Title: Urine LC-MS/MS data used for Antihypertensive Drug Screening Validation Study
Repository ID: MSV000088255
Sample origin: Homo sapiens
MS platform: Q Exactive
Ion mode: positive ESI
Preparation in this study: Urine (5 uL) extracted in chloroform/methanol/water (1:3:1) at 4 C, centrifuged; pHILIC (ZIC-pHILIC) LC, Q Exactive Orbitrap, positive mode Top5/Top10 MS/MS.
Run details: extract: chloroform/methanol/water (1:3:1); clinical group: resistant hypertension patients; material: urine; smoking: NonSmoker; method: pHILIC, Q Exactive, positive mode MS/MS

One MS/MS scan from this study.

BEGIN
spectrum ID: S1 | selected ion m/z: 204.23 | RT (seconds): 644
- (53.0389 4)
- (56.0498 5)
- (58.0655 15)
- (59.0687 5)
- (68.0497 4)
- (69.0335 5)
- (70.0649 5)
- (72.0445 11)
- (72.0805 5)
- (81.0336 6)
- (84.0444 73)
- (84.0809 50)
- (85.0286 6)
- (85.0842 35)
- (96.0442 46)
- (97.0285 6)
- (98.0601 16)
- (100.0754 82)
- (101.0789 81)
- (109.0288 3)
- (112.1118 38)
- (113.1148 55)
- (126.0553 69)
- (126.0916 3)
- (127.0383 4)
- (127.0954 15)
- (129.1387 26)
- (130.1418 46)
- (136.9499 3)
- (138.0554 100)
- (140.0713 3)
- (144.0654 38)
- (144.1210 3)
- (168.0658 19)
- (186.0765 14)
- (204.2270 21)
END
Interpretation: No annotation.
